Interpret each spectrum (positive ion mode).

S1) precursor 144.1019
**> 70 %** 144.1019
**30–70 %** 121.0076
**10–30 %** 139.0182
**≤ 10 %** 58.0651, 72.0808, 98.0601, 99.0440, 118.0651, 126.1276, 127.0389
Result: Ion formula C7H14NO2+; adduct and structure open. The spectrum may be mixed. Observed at 142 s. Collision energy 30.

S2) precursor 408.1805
**> 70 %** 158.0271 [C6H8NO2S+], 176.0376 [C6H10NO3S+], 262.1108 [C11H20NO4S+], 301.1187
**30–70 %** 145.0683 [C7H13OS+], 279.1373 [C11H23N2O4S+], 360.1318
**10–30 %** 69.0699 [C5H9+], 144.0657 [C6H10NO3+], 319.1324 [C13H23N2O5S+]
Result: Tentative composition C16H30N3O7S+. Observed at 143 s. Collision energy 30.

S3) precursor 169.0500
**> 70 %** 141.0547 [C7H9O3+], 169.0499 [C8H9O4+ (precursor)]
**10–30 %** 109.0284 [C6H5O2+], 126.0312 [C6H6O3+•], 142.0661
**≤ 10 %** 81.0335, 115.0543, 152.0708, 154.0260, 155.0340 [C7H7O4+]
Result: Ion C8H9O4+, likely [M+H]+ of C8H8O4; structure open. Observed at 144 s. Collision energy 30.
Possible structures for C8H8O4 [M+H]+ (probability): 2,6-Dimethoxyquinone, COC1=CC(=O)C=C(OC)C1=O, p=0.30; 2,5-Dimethoxy-1,4-benzoquinone, COC1=CC(=O)C(OC)=CC1=O, p=0.17; 4,5-dimethoxycyclohexa-3,5-diene-1,2-dione, COC1=CC(=O)C(=O)C=C1OC, p=0.09; 3,5-dimethoxycyclohexa-3,5-diene-1,2-dione, COC1=CC(=O)C(=O)C(OC)=C1, p=0.05; not listed, p=0.39

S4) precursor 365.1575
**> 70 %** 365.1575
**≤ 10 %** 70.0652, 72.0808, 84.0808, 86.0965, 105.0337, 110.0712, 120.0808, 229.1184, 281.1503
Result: Low-mass fragments fit 120.0808 C8H10N+, 110.0712 C5H8N3+, 86.0965 C5H12N+, 84.0808 C5H10N+, 72.0808 C4H10N+, 70.0652 C4H8N+. Possible markers: 120.0808 (phenylalanine immonium), 110.0712 (histidine immonium), 86.0965 (leucine or isoleucine immonium). Ranked ion formulas (unconfirmed): C15H21N6O5+, score 0.20. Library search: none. Observed at 146 s. Collision energy 30.

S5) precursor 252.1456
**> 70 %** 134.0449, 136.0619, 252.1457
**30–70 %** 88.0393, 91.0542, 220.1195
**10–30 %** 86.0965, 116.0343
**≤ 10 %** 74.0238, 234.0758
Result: Neutral losses: CH4O to 220.1195. Low-mass fragments fit 136.0619 C5H6N5+, 91.0542 C7H7+, 88.0393 C3H6NO2+, 86.0965 C5H12N+, 74.0238 C2H4NO2+. Possible markers: 136.0619 (protonated adenine), 91.0542 (benzyl or tropylium), 86.0965 (leucine or isoleucine immonium). No confident formula. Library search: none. The spectrum may be mixed. Observed at 147 s. Collision energy 30.

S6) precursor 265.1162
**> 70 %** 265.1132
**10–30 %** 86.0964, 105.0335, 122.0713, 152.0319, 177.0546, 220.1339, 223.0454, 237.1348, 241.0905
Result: Low-mass fragments fit 122.0713 C6H8N3+, 86.0964 C5H12N+. Possible markers: 86.0964 (leucine or isoleucine immonium). No confident formula. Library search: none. Observed at 148 s. Collision energy 30.

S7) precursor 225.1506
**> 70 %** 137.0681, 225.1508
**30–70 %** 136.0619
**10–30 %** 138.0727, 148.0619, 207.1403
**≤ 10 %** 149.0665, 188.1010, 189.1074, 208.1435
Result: Neutral losses: H2O to 207.1403. No confident formula. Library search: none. Observed at 148 s. Collision energy 30.

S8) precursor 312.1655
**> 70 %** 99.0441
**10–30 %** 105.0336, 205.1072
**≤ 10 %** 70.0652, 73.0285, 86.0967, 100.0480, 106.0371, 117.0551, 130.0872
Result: Ranked ion formulas (unconfirmed): C12H26NO8+, score 0.58. If C12H26NO8+: assigned ions: 205.1072 C9H17O5+, 117.0551 C5H9O3+, 105.0336 C7H5O+, 99.0441 C5H7O2+, 73.0285 C3H5O2+. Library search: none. Observed at 149 s. Collision energy 30.

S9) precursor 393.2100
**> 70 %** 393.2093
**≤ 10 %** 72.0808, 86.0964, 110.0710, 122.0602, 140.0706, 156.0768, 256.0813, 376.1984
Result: Low-mass fragments fit 156.0768 C6H10N3O2+, 140.0706 C7H10NO2+, 122.0602 C7H8NO+, 110.0710 C5H8N3+, 86.0964 C5H12N+, 72.0808 C4H10N+. Possible markers: 110.0710 (histidine immonium), 86.0964 (leucine or isoleucine immonium). No confident formula. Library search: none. Observed at 150 s. Collision energy 30.

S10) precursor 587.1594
**> 70 %** 587.1578 [C23H32NaO16+ (precursor)]
**10–30 %** 461.1266 [C17H26NaO13+]
**≤ 10 %** 185.0421 [C6H10NaO5+], 329.0846 [C12H18NaO9+], 399.1263 [C16H24NaO10+], 443.1170, 455.1168 [C18H24NaO12+], 462.1295, 525.1577 [C22H30NaO13+], 527.1385
Result: Tentatively Cc1occc(=O)c1OC1OC(COC(=O)CC(C)(O)CC(=O)O)C(O)C(O)C1OC1OCC(O)(CO)C1O or a related isomer (C23H32O16, [M+Na]+). Observed at 151 s. Collision energy 30.
Possible structures for C23H32O16 [M+Na]+ (probability): Cc1occc(=O)c1OC1OC(COC(=O)CC(C)(O)CC(=O)O)C(O)C(O)C1OC1OCC(O)(CO)C1O, p=0.67; not listed, p=0.33

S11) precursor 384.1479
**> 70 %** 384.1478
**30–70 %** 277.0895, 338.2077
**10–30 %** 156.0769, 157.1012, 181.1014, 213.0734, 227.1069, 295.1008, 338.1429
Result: Neutral losses: CH2O2 to 338.1429. Low-mass fragments fit 157.1012 C12H13+, 156.0769 C6H10N3O2+. No confident formula. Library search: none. Observed at 152 s. Collision energy 30.

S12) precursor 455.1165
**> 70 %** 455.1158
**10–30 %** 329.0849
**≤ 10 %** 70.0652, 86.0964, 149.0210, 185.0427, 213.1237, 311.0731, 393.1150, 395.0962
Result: Neutral losses: C2H4O2 to 395.0962. Low-mass fragments fit 86.0964 C5H12N+, 70.0652 C4H8N+. Possible markers: 86.0964 (leucine or isoleucine immonium), 70.0652 (proline immonium). No confident formula. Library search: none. Observed at 152 s. Collision energy 30.

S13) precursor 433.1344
**> 70 %** 127.0390 [C6H7O3+]
**30–70 %** 89.0597 [C4H9O2+], 133.0860 [C6H13O3+]
**10–30 %** 415.2541
**≤ 10 %** 85.0284 [C4H5O2+], 97.0284, 103.0390 [C4H7O3+], 145.0498 [C6H9O4+], 177.1122 [C8H17O4+], 416.2589
Result: [M+H]+ of C18H24O12; probably Licoagroside B, Cc1occc(=O)c1OC1OC(COC(=O)CC(C)(O)CC(=O)O)C(O)C(O)C1O or a near isomer. Observed at 153 s. Collision energy 30.
Possible structures for C18H24O12 [M+H]+ (probability): Licoagroside B, Cc1occc(=O)c1OC1OC(COC(=O)CC(C)(O)CC(=O)O)C(O)C(O)C1O, p=0.46; not listed, p=0.54

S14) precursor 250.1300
**> 70 %** 250.1300 [C11H16N5O2+ (precursor)]
**10–30 %** 136.0618 [C5H6N5+], 153.0408 [C5H5N4O2+]
**≤ 10 %** 69.0699 [C5H9+], 72.0809 [C4H10N+], 81.0699 [C6H9+], 86.0965 [C5H12N+], 129.0912 [C7H13O2+], 152.0569 [C5H6N5O+], 177.0546
Result: Tentative composition C11H16N5O2+. Observed at 156 s. Collision energy 30.

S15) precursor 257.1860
**> 70 %** 144.1020 [C7H14NO2+]
**10–30 %** 70.0652 [C4H8N+], 86.0964 [C5H12N+], 257.1865 [C13H25N2O3+ (precursor)]
**≤ 10 %** 69.0698, 84.0808, 138.0327, 145.1057, 160.0456, 182.0589
Result: Ion C13H25N2O3+, likely [M+H]+ of C13H24N2O3; structure open. Class: Carboxylic acids and derivatives. Observed at 157 s. Collision energy 30.

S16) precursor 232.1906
**> 70 %** 86.0964 [C5H12N+]
**30–70 %** 101.0233 [C4H5O3+], 186.1125
**10–30 %** 69.0699 [C5H9+], 100.0393 [C4H6NO2+], 132.1019 [C6H14NO2+], 168.1019, 214.1077, 214.1801 [C12H24NO2+], 232.1908 [C12H26NO3+ (precursor)]
Result: Ion C12H26NO3+, likely [M+H]+ of C12H25NO3; structure open. The spectrum may be mixed. Observed at 160 s. Collision energy 30.

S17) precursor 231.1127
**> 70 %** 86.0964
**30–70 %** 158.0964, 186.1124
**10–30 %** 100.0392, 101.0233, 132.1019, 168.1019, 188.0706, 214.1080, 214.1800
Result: Low-mass fragments fit 158.0964 C11H12N+, 100.0392 C4H6NO2+. No confident formula. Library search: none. Observed at 160 s. Collision energy 30.

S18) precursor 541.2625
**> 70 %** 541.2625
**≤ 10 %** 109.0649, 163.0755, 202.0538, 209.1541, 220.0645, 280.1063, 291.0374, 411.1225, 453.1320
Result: Ion formula C22H46KO12+; adduct and structure open. Another ion of the same compound would help confirm this. Observed at 161 s. Collision energy 30.

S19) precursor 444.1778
**> 70 %** 444.1773 [C17H31N3NaO7S+ (precursor)]
**30–70 %** 315.1351 [C12H24N2NaO4S+]
**10–30 %** 399.1562 [C16H28N2NaO6S+]
**≤ 10 %** 70.0652 [C4H8N+], 86.0963 [C5H12N+], 292.0909, 293.0737, 316.1389, 426.1674 [C17H29N3NaO6S+], 427.1519 [C17H28N2NaO7S+]
Result: Tentative composition C17H31N3NaO7S+. Class: Carboxylic acids and derivatives. Observed at 165 s. Collision energy 30.

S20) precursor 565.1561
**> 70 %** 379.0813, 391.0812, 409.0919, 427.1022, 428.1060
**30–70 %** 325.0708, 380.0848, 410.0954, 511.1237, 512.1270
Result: Ion formula C26H29O14+; adduct and structure open. This scan alone may not settle the call. Observed at 168 s. Collision energy 30.

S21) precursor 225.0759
**> 70 %** 179.0703 [C10H11O3+]
**30–70 %** 113.0209, 167.0703 [C9H11O3+], 225.0765 [C11H13O5+ (precursor)]
**10–30 %** 137.0589 [C8H9O2+], 151.0756 [C9H11O2+], 165.0545 [C9H9O3+], 183.0650 [C9H11O4+], 193.0497 [C10H9O4+], 207.1381
Result: Ion C11H13O5+, likely [M+H]+ of C11H12O5; structure open. The spectrum may be mixed. Observed at 172 s. Collision energy 30.

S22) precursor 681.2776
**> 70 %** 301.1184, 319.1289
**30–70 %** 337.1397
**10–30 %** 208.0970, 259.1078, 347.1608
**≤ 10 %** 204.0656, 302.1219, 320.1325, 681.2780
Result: Ranked ion formulas (unconfirmed): C34H41N4O11+, score 0.13; C37H42N2NaO9+, score 0.09. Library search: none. Observed at 173 s. Collision energy 30.

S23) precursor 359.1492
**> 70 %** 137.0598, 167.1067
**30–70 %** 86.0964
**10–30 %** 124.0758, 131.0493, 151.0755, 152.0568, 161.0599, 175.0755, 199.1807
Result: Low-mass fragments fit 124.0758 C7H10NO+, 86.0964 C5H12N+. Possible markers: 86.0964 (leucine or isoleucine immonium). No confident formula. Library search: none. Observed at 173 s. Collision energy 30.

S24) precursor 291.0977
**> 70 %** 130.0652 [C9H8N+], 245.0922 [C13H13N2O3+]
**30–70 %** 159.0918 [C10H11N2+], 188.0707 [C11H10NO2+], 225.0211, 227.0817 [C13H11N2O2+], 246.0954, 269.0110
**10–30 %** 185.0706 [C11H9N2O+], 228.0849
Result: [M+H]+ of C14H14N2O5; best candidate, uncertain: Malonyltryptophan, O=C(O)CC(=O)NC(Cc1c[nH]c2ccccc12)C(=O)O. Observed at 175 s. Collision energy 30.
Possible structures for C14H14N2O5 [M+H]+ (probability): Malonyltryptophan, O=C(O)CC(=O)NC(Cc1c[nH]c2ccccc12)C(=O)O, p=0.59; not listed, p=0.41

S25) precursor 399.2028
**> 70 %** 213.1234 [C10H17N2O3+]
**30–70 %** 70.0652 [C4H8N+], 130.0652 [C9H8N+], 159.0917 [C10H11N2+]
**10–30 %** 116.0706 [C5H10NO2+], 170.0600 [C11H8NO+], 214.1269, 256.1444 [C15H18N3O+], 284.1395 [C16H18N3O2+], 382.1761 [C21H24N3O4+]
Result: [M+H]+ of C21H26N4O4; probably NC(Cc1c[nH]c2ccccc12)C(=O)N1CCCC1C(=O)N1CCCC1C(=O)O or a near isomer. Class: Polypeptides. Observed at 176 s. Collision energy 30.
Possible structures for C21H26N4O4 [M+H]+ (probability): NC(Cc1c[nH]c2ccccc12)C(=O)N1CCCC1C(=O)N1CCCC1C(=O)O, p=0.75; not listed, p=0.25

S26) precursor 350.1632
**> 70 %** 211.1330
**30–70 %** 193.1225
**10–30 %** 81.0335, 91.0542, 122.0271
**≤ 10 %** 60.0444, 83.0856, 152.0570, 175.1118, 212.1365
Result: Low-mass fragments fit 91.0542 C7H7+, 83.0856 C6H11+, 81.0335 C5H5O+, 60.0444 C2H6NO+. Ranked ion formulas (unconfirmed): C15H28NO6S+, score 0.27. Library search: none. Observed at 176 s. Collision energy 30.

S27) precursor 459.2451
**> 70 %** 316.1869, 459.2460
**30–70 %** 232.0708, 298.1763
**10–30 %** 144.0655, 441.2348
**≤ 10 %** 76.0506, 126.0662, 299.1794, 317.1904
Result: Neutral losses: H2O to 441.2348. Low-mass fragments fit 144.0655 C6H10NO3+. No confident formula. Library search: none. Observed at 177 s. Collision energy 30.

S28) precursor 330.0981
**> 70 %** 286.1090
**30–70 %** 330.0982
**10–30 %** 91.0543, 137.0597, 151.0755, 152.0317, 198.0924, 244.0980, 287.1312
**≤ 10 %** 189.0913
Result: Neutral losses: CO2 to 286.1090, C3H2O3 to 244.0980. Ranked ion formulas (unconfirmed): C12H21NNaO6S+, score 0.52. The first would be C12H21NO6S as [M+Na]+. If C12H21NNaO6S+: fragment formulas: 286.1090 C11H21NNaO4S+, 244.0980 C9H19NNaO3S+, 198.0924 C8H17NNaOS+, 152.0317 C5H7NNaO3+, 151.0755 C9H11O2+, 137.0597 C8H9O2+, 91.0543 C7H7+. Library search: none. Observed at 177 s. Collision energy 30.

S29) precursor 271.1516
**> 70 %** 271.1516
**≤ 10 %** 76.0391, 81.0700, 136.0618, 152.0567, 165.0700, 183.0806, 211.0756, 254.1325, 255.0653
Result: Low-mass fragments fit 136.0618 C5H6N5+, 81.0700 C6H9+, 76.0391 C2H6NO2+. Possible markers: 136.0618 (protonated adenine). No confident formula. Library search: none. Observed at 178 s. Collision energy 30.

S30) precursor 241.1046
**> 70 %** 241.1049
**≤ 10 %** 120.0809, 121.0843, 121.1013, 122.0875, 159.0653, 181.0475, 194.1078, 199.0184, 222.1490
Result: Low-mass fragments fit 159.0653 C7H11O4+, 120.0809 C8H10N+. Possible markers: 120.0809 (phenylalanine immonium). No confident formula. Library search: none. Observed at 178 s. Collision energy 30.

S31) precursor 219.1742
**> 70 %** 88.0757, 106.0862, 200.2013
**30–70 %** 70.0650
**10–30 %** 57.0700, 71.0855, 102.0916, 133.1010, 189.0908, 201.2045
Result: Low-mass fragments fit 133.1010 C10H13+, 71.0855 C5H11+, 57.0700 C4H9+. No confident formula. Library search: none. The spectrum may be mixed. Observed at 180 s. Collision energy 30.

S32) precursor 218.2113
**> 70 %** 218.2115 [C12H28NO2+ (precursor)]
**≤ 10 %** 57.0700 [C4H9+], 70.0652 [C4H8N+], 71.0856 [C5H11+], 88.0757 [C4H10NO+], 102.0914 [C5H12NO+], 106.0863 [C4H12NO2+], 200.2011 [C12H26NO+]
Result: [M+H]+ of C12H27NO2; best candidate, uncertain: 2-[2-hydroxyethyl(octyl)amino]ethanol, CCCCCCCCN(CCO)CCO. Class: Organonitrogen compounds. Observed at 180 s. Collision energy 30.
Possible structures (probability): 2-[2-hydroxyethyl(octyl)amino]ethanol, CCCCCCCCN(CCO)CCO as [M+H]+, p=0.60; Dodecanoic acid, CCCCCCCCCCCC(=O)O as [M+NH4]+, p=0.07; not listed, p=0.33

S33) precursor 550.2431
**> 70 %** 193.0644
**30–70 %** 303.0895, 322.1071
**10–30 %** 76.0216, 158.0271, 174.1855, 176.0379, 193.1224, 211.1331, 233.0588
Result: Low-mass fragments fit 174.1855 C10H24NO+. Ranked ion formulas (unconfirmed): C32H37FNO4S+, score 0.25; C23H40N3O10S+, score 0.11. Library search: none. Observed at 180 s. Collision energy 30.

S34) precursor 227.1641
**> 70 %** 167.0704
**30–70 %** 177.0547, 227.1645 [C13H23O3+ (precursor)]
**10–30 %** 95.0492 [C6H7O+], 99.0805 [C6H11O+], 121.1012 [C9H13+], 133.1012 [C10H13+], 149.0598, 153.0913 [C9H13O2+], 209.0814
Result: Ion C13H23O3+, likely [M+H]+ of C13H22O3; structure open. Observed at 180 s. Collision energy 30.

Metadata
Organism: Medicago sativa (alfalfa silage)
Mass spectrometer: Thermo Orbitrap Exploris 120
Material: alfalfa silage
Treatment: Lactiplantibacillus plantarum BX62 inoculation
Method: positive mode
Sample metadata: factor: BX62 inoculation; chromatography: Reversed phase; Phenomenex Kinetex HILIC (50 x 2.1 mm, 2.6 μm)
Study: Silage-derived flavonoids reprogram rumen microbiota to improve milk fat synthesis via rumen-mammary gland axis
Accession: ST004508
